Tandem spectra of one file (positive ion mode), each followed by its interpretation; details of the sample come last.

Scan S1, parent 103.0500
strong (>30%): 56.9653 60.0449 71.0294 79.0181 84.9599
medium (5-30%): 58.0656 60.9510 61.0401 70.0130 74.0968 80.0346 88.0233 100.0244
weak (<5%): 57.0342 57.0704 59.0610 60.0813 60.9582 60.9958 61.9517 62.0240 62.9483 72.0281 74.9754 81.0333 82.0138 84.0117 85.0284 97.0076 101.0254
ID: Ion formula probably C3H7N2O2+. This spectrum alone may not be enough to confirm it. Much of the strong signal is not assigned to this ion. It comes off at 28 s.

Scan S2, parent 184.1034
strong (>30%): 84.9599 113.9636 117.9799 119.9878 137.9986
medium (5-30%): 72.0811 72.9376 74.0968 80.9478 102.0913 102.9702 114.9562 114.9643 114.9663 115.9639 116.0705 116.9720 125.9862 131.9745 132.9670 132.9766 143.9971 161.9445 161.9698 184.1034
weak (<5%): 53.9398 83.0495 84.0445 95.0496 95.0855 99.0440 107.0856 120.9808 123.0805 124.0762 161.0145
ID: No formula scored well. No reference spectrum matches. It comes off at 57 s.

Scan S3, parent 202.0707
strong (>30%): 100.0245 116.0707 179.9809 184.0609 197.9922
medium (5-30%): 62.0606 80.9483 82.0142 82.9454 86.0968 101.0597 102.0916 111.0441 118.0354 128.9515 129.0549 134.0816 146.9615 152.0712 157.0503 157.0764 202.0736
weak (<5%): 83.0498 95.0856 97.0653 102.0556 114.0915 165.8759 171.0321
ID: Ion formula probably C8H12NO5+. It comes off at 59 s.
Peak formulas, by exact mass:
- 62.0606 C2H8NO+
- 83.0498 C5H7O+
- 86.0968 C5H12N+
- 95.0856 C7H11+
- 97.0653 C6H9O+
- 101.0597 C5H9O2+
- 102.0556 C4H8NO2+
- 102.0916 C5H12NO+
- 111.0441 C6H7O2+
- 114.0915 C6H12NO+
- 116.0707 C5H10NO2+
- 129.0549 C6H9O3+
- 157.0503 C7H9O4+
- 184.0609 C8H10NO4+
- 202.0736 C8H12NO5+ precursor

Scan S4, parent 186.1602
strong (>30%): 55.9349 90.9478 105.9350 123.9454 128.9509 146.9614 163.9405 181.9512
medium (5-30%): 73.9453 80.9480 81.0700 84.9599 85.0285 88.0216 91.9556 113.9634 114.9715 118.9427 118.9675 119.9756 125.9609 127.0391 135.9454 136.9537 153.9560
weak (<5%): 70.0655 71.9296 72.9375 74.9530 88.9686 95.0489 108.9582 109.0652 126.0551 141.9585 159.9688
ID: By mass alone: 81.0700 C6H9+. No formula scored well. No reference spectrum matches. It comes off at 69 s.

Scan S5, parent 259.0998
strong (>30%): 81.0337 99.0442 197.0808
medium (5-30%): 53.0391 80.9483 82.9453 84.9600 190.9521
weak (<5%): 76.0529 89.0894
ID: Ion formula probably C12H19O4S+. Another ion of the same compound would help confirm this. It comes off at 72 s.
Peak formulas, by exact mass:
- 53.0391 C4H5+
- 81.0337 C5H5O+
- 99.0442 C5H7O2+
- 197.0808 C10H13O4+

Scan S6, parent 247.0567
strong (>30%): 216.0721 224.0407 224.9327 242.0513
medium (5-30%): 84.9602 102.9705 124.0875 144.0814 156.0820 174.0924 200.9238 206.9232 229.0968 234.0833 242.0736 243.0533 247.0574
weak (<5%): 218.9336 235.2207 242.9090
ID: Ion formula probably C11H12NaO5+. Another ion of the same compound would help confirm this. Much of the strong signal is not assigned to this ion. It comes off at 76 s.

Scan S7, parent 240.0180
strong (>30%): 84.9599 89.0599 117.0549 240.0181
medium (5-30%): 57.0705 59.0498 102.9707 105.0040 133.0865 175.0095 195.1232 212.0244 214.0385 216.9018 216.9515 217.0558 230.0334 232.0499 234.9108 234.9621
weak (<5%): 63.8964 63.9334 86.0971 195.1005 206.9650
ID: Neutral losses: CO to 212.0244. By mass alone: 117.0549 C5H9O3+, 89.0599 C4H9O2+, 59.0498 C3H7O+, 57.0705 C4H9+. Commonly read as 89.0599 (polyethylene glycol unit), though other structures fit. No formula scored well. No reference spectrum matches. It comes off at 78 s.

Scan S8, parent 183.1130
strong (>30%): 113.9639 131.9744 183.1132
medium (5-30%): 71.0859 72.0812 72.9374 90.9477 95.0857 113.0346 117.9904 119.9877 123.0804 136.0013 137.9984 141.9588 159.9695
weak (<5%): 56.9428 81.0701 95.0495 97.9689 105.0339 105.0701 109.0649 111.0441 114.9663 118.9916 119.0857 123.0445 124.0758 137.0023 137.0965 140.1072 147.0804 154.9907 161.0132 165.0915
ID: Likely inorganic or metal-containing ion. It comes off at 95 s.

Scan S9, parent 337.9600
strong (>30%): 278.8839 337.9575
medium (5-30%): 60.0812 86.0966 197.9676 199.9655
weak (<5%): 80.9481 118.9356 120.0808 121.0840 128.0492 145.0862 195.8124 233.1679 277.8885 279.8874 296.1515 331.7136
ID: By mass alone: 86.0966 C5H12N+, 60.0812 C3H10N+. No formula scored well. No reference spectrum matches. It comes off at 103 s.

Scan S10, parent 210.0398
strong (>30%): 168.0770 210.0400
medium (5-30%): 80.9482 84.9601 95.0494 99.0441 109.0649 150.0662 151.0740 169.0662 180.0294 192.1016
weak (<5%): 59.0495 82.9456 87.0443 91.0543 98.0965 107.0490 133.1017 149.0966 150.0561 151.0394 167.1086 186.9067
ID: Neutral losses: CH2O to 180.0294. By mass alone: 95.0494 C6H7O+. No formula scored well. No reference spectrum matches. It comes off at 107 s.

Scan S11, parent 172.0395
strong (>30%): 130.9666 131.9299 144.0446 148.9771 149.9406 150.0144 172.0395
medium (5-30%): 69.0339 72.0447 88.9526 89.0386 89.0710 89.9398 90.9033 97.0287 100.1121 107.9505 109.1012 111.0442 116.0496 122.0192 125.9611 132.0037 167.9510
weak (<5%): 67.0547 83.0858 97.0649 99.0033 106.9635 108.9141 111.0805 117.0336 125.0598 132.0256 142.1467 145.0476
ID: Ion formula probably C10H6NO2+. This spectrum alone may not be enough to confirm it. Much of the strong signal is not assigned to this ion. It comes off at 109 s.

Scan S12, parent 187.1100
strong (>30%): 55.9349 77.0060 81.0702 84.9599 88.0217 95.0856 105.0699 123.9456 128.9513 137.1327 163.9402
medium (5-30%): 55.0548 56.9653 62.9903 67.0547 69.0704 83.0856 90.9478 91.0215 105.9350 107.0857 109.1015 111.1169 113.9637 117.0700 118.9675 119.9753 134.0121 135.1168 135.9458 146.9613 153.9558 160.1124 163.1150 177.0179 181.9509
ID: By mass alone: 135.1168 C10H15+, 117.0700 C9H9+, 111.1169 C8H15+, 109.1015 C8H13+, 107.0857 C8H11+, 105.0699 C8H9+, 95.0856 C7H11+, 83.0856 C6H11+, 81.0702 C6H9+, 69.0704 C5H9+, 67.0547 C5H7+, 55.0548 C4H7+. No formula scored well. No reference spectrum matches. It comes off at 156 s.

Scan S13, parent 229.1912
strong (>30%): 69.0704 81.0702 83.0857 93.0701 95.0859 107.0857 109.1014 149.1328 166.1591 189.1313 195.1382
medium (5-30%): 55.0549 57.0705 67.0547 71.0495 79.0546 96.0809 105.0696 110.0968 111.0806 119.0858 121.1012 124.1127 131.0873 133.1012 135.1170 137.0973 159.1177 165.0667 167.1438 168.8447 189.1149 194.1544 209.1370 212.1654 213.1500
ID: The ion is C12H25N2O2+. Another ion of the same compound would help confirm this. It comes off at 176 s.
Peak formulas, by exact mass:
- 55.0549 C4H7+
- 57.0705 C4H9+
- 67.0547 C5H7+
- 69.0704 C5H9+
- 71.0495 C4H7O+
- 79.0546 C6H7+
- 81.0702 C6H9+
- 83.0857 C6H11+
- 93.0701 C7H9+
- 95.0859 C7H11+
- 96.0809 C6H10N+
- 105.0696 C8H9+
- 107.0857 C8H11+
- 109.1014 C8H13+
- 110.0968 C7H12N+
- 111.0806 C7H11O+
- 119.0858 C9H11+
- 121.1012 C9H13+
- 124.1127 C8H14N+
- 133.1012 C10H13+
- 135.1170 C10H15+
- 149.1328 C11H17+
- 166.1591 C11H20N+
- 167.1438 C11H19O+
- 194.1544 C12H20NO+
- 212.1654 C12H22NO2+

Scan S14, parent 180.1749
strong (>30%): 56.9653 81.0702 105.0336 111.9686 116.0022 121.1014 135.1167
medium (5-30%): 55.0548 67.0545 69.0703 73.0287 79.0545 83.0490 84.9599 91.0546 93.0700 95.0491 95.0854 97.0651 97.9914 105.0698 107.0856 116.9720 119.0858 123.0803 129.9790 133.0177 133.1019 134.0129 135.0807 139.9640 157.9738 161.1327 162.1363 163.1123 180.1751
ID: The ion is C12H22N+. Possibly formed in the source. Much of the strong signal is not assigned to this ion. It comes off at 183 s.

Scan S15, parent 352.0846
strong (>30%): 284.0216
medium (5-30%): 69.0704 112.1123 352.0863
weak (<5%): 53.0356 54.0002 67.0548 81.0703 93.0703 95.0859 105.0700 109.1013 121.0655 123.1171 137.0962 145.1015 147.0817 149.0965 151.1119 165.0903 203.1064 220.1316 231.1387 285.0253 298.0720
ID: Neutral losses: C5H8 to 284.0216. Formula candidates: C16H18NO6S+, score 0.60; C19H15ClN3O2+, score 0.39. The first would be C16H17NO6S as [M+H]+. If C16H18NO6S+: peaks explained: 284.0216 C11H10NO6S+, 95.0859 C7H11+, 81.0703 C6H9+, 69.0704 C5H9+. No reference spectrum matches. It comes off at 184 s.

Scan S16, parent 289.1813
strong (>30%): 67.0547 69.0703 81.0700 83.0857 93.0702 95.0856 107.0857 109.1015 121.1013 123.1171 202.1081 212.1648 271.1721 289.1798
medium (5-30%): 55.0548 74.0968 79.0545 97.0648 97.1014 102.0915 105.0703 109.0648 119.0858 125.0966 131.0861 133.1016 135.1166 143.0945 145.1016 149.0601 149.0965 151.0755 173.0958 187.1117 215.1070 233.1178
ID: Ion formula probably C18H25O3+. This scan alone may not settle the call. It comes off at 199 s.
Peak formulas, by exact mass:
- 55.0548 C4H7+
- 67.0547 C5H7+
- 69.0703 C5H9+
- 79.0545 C6H7+
- 81.0700 C6H9+
- 83.0857 C6H11+
- 93.0702 C7H9+
- 95.0856 C7H11+
- 97.0648 C6H9O+
- 97.1014 C7H13+
- 105.0703 C8H9+
- 107.0857 C8H11+
- 109.0648 C7H9O+
- 109.1015 C8H13+
- 119.0858 C9H11+
- 121.1013 C9H13+
- 123.1171 C9H15+
- 125.0966 C8H13O+
- 131.0861 C10H11+
- 133.1016 C10H13+
- 135.1166 C10H15+
- 145.1016 C11H13+
- 149.0601 C9H9O2+
- 149.0965 C10H13O+
- 151.0755 C9H11O2+
- 173.0958 C12H13O+
- 187.1117 C13H15O+
- 215.1070 C14H15O2+
- 233.1178 C14H17O3+
- 289.1798 C18H25O3+ precursor
Structure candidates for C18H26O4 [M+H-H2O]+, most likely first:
- CCC=CCC1C(=O)C=CC1C=CC(O)CCCCC(=O)O (7%)
- CCC=CCC(O)C=CC1C(=O)C=CC1CCCCC(=O)O (7%)
- CCC=CCC1=C(C=CC(O)CCCCC(=O)O)C(=O)CC1 (5%)
- none of these (81%)

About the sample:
Source given for the study: environmental samples
Instrument: Q Exactive
Preparation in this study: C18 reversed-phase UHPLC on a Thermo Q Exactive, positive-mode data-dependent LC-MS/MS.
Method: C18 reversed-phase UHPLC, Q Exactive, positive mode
Study: EMP 500 Metabolomics
